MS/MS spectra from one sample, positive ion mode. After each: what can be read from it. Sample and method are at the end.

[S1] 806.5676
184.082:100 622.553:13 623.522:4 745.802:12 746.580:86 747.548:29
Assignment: Tentative composition C46H81NO8P+. RT 1072 s.

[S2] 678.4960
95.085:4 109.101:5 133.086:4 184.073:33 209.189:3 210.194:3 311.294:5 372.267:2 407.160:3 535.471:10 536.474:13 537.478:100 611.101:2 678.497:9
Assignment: Tentative composition C36H71NO8P+. What was isolated is the M+2 isotope of that ion. RT 1087 s.

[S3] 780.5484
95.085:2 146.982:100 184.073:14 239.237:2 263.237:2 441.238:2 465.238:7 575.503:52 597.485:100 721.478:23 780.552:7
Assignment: Ion C42H80NNaO8P+, likely [M+Na]+ of C42H80NO8P; structure open. Class: Glycerophospholipids. RT 1160 s.
Fragment ions: 146.982 = C2H5NaO4P+ | 465.238 = C23H39NaO6P+ | 575.503 = C37H67O4+ | 721.478 = C39H71NaO8P+ (C3H9N lost) | 780.552 = C42H80NNaO8P+ precursor

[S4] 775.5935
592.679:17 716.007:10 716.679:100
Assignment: Tentative composition C42H84N2O8P+. This scan alone may not settle the call. Much of the strong signal is not assigned to this ion. RT 1165 s.

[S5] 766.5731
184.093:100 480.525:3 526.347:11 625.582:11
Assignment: Tentative composition C44H81NO7P+. This scan alone may not settle the call. RT 1189 s.

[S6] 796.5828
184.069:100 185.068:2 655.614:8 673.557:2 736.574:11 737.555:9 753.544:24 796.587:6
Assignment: Tentative composition C45H83NO8P+. RT 1194 s.

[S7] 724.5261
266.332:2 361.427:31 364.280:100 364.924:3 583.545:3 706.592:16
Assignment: Tentative composition C41H75NO7P+. This scan alone may not settle the call. RT 1213 s.

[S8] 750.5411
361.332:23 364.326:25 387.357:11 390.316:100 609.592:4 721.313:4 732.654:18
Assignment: Ion formula C43H77NO7P+; adduct and structure open. Class: Glycerophospholipids. This scan alone may not settle the call. RT 1224 s.
Fragment ions: 361.332 = C21H45O4+ | 390.316 = C28H40N+

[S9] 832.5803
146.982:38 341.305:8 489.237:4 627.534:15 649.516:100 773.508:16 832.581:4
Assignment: A weak lead: PC 38:4, C46H84NO8P, [M+Na]+. RT 1252 s.
Fragment ions: 146.982 = C2H5NaO4P+ | 341.305 = C21H41O3+ | 773.508 = C43H75NaO8P+ (C3H9N lost) | 832.581 = C46H84NNaO8P+ precursor

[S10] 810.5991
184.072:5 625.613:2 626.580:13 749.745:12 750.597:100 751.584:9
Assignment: Ion formula C46H85NO8P+; adduct and structure open. RT 1259 s.

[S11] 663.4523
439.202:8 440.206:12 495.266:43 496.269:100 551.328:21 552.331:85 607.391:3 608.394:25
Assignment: [M+H]+ of C42H63O4P, probably Tris(2,4-di-tert-butylphenyl)phosphate, CC(C)(C)c1ccc(OP(=O)(Oc2ccc(C(C)(C)C)cc2C(C)(C)C)Oc2ccc(C(C)(C)C)cc2C(C)(C)C)c(C(C)(C)C)c1. RT 1269 s.

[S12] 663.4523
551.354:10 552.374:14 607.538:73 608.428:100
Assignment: Ion formula C42H64O4P+; adduct and structure open. This scan alone may not settle the call. RT 1270 s.

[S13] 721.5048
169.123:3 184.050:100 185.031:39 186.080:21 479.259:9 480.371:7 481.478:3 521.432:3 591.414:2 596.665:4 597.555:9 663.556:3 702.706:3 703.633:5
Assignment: Tentative composition C38H73O12+. This scan alone may not settle the call. Much of the strong signal is not assigned to this ion. RT 1278 s.

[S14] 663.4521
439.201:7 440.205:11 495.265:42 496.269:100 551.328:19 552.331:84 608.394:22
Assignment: [M+H]+ of C42H63O4P, probably Tris(2,4-di-tert-butylphenyl)phosphate, CC(C)(C)c1ccc(OP(=O)(Oc2ccc(C(C)(C)C)cc2C(C)(C)C)Oc2ccc(C(C)(C)C)cc2C(C)(C)C)c(C(C)(C)C)c1. RT 1278 s.

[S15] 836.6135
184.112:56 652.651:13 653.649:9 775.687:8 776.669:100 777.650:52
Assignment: Tentative composition C48H87NO8P+. RT 1291 s.

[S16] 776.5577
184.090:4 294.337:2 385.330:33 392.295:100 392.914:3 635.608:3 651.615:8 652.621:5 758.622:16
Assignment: Tentative composition C45H79NO7P+. Class: Glycerophospholipids. RT 1292 s.
Fragment ions: 385.330 = C23H45O4+ | 392.295 = C27H38NO+

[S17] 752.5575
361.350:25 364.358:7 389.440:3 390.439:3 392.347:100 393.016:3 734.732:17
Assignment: Tentative composition C43H79NO7P+. This scan alone may not settle the call. RT 1299 s.

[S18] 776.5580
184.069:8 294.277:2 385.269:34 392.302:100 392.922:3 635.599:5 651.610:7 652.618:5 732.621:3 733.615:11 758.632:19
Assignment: Ion formula C45H79NO7P+; adduct and structure open. RT 1301 s.

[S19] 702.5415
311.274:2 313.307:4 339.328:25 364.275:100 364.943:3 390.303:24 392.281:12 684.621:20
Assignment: Tentative composition C39H77NO7P+. This scan alone may not settle the call. RT 1311 s.

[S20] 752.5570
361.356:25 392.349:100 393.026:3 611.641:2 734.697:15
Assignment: Tentative composition C43H79NO7P+. This scan alone may not settle the call. RT 1314 s.

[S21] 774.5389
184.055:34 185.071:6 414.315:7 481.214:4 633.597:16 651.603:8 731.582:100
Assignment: Tentative composition C43H78NNaO7P+. This scan alone may not settle the call. Much of the strong signal is not assigned to this ion. RT 1317 s.

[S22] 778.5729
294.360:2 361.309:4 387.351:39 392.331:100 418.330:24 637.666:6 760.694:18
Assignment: Tentative composition C45H81NO7P+. Class: Glycerophospholipids. This scan alone may not settle the call. RT 1321 s.
Fragment ions: 361.309 = C24H41O2+ | 387.351 = C26H45NO+• | 392.331 = C28H42N+ | 418.330 = C26H44NO3+

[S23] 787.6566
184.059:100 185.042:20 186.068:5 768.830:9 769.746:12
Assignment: Tentative composition C45H90N2O6P+. What was isolated is the M+2 isotope of that ion. RT 1335 s.

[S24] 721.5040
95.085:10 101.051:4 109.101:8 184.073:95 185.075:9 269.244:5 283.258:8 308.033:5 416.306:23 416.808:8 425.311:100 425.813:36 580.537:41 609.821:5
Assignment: Small ions: 109.101 C8H13+, 95.085 C7H11+. No formula scored well. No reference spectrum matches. RT 1342 s.

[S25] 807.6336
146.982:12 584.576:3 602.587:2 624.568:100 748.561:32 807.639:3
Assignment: A weak lead: SM 40:2;O2, C45H89N2O6P, [M+Na]+. RT 1348 s.
Fragment ions: 146.982 = C2H5NaO4P+ | 748.561 = C42H80NNaO6P+ (C3H9N lost) | 807.639 = C45H89N2NaO6P+ precursor

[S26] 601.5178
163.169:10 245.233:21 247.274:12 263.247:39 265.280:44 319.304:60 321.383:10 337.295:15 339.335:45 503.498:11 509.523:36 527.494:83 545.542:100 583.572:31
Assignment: Tentative composition C39H69O4+. Much of the strong signal is not assigned to this ion. RT 1352 s.

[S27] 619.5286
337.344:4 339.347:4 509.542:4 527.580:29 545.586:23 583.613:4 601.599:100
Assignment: Ion formula C39H71O5+; adduct and structure open. This scan alone may not settle the call. Much of the strong signal is not assigned to this ion. RT 1355 s.

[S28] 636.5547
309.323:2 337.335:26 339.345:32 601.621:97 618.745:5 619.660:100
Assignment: Tentative composition C39H74NO5+. Much of the strong signal is not assigned to this ion. RT 1360 s.

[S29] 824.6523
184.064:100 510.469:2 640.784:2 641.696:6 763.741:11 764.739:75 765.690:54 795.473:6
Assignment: Tentative composition C48H91NO7P+. This scan alone may not settle the call. RT 1361 s.

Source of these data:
Mass spectrometer: LTQ Velos ETD
Study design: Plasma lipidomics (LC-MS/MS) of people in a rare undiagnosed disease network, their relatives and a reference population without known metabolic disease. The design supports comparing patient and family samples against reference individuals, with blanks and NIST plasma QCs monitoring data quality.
Method: LC-MS/MS lipidomics positive mode
Run type: pooled QC
Data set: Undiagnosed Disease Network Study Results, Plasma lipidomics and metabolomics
